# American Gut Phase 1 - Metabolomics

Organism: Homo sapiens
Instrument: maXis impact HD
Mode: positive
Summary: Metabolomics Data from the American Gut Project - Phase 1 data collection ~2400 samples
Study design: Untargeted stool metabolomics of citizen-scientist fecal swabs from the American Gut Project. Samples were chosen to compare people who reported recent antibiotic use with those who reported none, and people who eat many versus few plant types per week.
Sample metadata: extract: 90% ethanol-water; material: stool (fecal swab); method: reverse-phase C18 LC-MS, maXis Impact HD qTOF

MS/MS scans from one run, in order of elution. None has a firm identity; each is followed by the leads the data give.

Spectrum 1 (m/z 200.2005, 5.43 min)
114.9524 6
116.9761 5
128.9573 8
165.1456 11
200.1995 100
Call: Tentative composition C12H26NO+.

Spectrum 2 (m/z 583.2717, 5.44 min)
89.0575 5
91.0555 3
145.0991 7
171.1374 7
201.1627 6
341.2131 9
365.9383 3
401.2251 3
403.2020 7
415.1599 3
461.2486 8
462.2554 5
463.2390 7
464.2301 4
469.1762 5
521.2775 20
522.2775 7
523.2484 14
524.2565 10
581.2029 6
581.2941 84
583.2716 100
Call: Tentative composition C27H44NaO12+. A better scan would help confirm this.

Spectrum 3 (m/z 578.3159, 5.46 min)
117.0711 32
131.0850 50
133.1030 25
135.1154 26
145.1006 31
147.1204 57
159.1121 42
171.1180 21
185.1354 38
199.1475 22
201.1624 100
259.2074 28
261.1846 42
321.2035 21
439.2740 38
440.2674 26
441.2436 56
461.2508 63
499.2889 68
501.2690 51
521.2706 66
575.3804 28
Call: Tentative composition C27H48NO12+. A better scan would help confirm this.
Fragment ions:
131.0850: C10H11+
145.1006: C11H13+
199.1475: C15H19+
201.1624: C15H21+
261.1846: C17H25O2+
321.2035: C19H29O4+
461.2508: C26H37O7+ loss of CH11NO5
499.2889: C26H43O9+ loss of CH5NO3
501.2690: C25H41O10+ loss of C2H7NO2

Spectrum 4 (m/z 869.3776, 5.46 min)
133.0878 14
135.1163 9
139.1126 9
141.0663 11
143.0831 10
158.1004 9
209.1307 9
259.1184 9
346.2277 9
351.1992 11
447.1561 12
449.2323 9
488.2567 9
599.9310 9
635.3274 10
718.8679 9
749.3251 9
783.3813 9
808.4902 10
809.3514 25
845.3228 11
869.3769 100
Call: Tentative composition C40H62NaO19+. A better scan would help confirm this.
Fragment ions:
135.1163: C10H15+
259.1184: C12H19O6+
351.1992: C16H31O8+
749.3251: C34H53O18+ loss of C6H9NaO
783.3813: C39H59O16+ loss of CH3NaO3
809.3514: C38H58NaO17+ loss of C2H4O2
869.3769: precursor

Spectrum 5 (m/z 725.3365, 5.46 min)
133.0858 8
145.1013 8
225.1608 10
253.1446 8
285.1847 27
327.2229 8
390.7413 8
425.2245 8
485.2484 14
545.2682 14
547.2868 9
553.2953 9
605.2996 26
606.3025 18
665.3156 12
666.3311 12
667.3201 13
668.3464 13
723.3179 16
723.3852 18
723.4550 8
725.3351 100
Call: Tentative composition C34H54NaO15+. A better scan would help confirm this.

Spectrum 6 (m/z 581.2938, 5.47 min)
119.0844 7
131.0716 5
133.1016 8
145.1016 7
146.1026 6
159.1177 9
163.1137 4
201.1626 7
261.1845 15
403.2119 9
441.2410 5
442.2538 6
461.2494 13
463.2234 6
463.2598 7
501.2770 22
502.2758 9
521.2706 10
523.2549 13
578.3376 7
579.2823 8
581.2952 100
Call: Tentative composition C28H46NaO11+. A better scan would help confirm this.

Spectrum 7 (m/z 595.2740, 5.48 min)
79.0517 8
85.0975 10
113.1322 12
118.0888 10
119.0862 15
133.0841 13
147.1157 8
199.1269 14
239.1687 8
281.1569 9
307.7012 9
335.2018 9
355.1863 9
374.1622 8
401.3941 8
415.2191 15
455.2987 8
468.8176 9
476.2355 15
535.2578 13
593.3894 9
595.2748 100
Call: Tentative composition C28H44NaO12+. A better scan would help confirm this.

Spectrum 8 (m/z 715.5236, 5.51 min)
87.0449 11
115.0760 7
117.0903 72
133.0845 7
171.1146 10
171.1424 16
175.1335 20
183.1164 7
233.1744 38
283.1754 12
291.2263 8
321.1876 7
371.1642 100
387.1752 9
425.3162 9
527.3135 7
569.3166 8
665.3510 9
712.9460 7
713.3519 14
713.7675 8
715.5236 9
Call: Composition C36H75O13+; not identified further. Class: Organooxygen compounds. A better scan would help confirm this.
Fragment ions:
115.0760: C6H11O2+
117.0903: C6H13O2+
175.1335: C9H19O3+
183.1164: C14H15+
233.1744: C12H25O4+
283.1754: C12H27O7+
715.5236: precursor

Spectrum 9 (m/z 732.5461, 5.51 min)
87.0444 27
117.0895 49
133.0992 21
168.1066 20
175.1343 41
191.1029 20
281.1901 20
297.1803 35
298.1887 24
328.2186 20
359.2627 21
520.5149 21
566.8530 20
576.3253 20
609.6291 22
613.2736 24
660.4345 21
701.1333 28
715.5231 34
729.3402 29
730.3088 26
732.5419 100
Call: Tentative composition C36H78NO13+. A better scan would help confirm this. Some main peaks are unassigned, so the spectrum may be mixed.

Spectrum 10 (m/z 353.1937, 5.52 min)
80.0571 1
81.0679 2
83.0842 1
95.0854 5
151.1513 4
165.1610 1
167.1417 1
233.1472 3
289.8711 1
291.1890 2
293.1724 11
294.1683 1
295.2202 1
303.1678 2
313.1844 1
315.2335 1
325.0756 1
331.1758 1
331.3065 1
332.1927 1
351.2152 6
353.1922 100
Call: Tentative composition C17H30NaO6+.
Fragment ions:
95.0854: C7H11+
167.1417: C11H19O+ loss of C6H11NaO5
293.1724: C15H26NaO4+ loss of C2H4O2
353.1922: precursor

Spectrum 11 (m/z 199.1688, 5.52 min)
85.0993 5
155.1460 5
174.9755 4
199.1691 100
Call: Composition C12H23O2+; not identified further. A better scan would help confirm this.

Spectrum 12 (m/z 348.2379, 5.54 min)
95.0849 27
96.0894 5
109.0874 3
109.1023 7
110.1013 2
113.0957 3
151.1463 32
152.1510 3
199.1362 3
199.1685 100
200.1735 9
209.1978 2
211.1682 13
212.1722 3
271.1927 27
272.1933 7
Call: C17H34NO6+; most likely C17H30O6 as [M+NH4]+. No structure assigned. A better scan would help confirm this.
Fragment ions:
95.0849: C7H11+
199.1685: C12H23O2+ loss of C5H11NO4
211.1682: C13H23O2+ loss of C4H11NO4
Candidates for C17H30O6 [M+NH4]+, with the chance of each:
(3,7-diacetyloxy-2,8-dimethylnonan-5-yl) acetate, CC(=O)OC(CC(OC(C)=O)C(C)C)CC(OC(C)=O)C(C)C (0.10)
2,2-bis(acetyloxymethyl)nonyl acetate, CCCCCCCC(COC(C)=O)(COC(C)=O)COC(C)=O (0.04)
not listed (0.86)

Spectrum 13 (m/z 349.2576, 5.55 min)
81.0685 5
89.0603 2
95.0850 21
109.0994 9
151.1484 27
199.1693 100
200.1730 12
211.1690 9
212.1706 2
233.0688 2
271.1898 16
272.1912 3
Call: Likely 2-[2-[2-(2-hydroxyethoxy)ethoxy]ethoxy]ethyl decanoate, CCCCCCCCCC(=O)OCCOCCOCCOCCO (C18H36O6, [M+H]+). Class: Fatty Acyls.
Fragment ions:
95.0850: C7H11+
151.1484: C11H19+ loss of C7H18O6
199.1693: C12H23O2+ (piece *CCOC(=O)CCCCCCCCC)
271.1898: C15H27O4+ loss of C3H10O2
Candidates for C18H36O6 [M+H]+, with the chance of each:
2-[2-[2-(2-hydroxyethoxy)ethoxy]ethoxy]ethyl decanoate, CCCCCCCCCC(=O)OCCOCCOCCOCCO (0.71)
not listed (0.29)

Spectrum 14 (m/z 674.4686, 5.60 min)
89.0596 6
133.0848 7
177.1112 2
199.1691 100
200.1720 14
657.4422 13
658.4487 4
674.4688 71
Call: Likely CCCCCCCCCC(=O)OCCOCCOCCOCCOCCOCCOCCOCCOCCOCCOCCO (C32H64O13, [M+NH4]+). Class: Fatty Acyls.
Fragment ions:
89.0596: C4H9O2+ (piece *CCOCCO)
199.1691: C12H23O2+ (piece *CCOC(=O)CCCCCCCCC)
657.4422: C32H65O13+ loss of NH3
674.4688: precursor
Candidates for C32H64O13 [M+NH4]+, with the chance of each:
CCCCCCCCCC(=O)OCCOCCOCCOCCOCCOCCOCCOCCOCCOCCOCCO (0.76)
not listed (0.24)

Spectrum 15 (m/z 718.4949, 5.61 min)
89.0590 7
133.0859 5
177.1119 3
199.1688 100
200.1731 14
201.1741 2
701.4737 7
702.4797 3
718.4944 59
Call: [M+NH4]+ of C34H68O14; best candidate, uncertain: CCCCCCCCCC(=O)OCCOCCOCCOCCOCCOCCOCCOCCOCCOCCOCCOCCO. Class: Fatty Acyls.
Fragment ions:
89.0590: C4H9O2+
199.1688: C12H23O2+
718.4944: precursor
Candidates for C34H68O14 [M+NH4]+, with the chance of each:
CCCCCCCCCC(=O)OCCOCCOCCOCCOCCOCCOCCOCCOCCOCCOCCOCCO (0.63)
not listed (0.37)
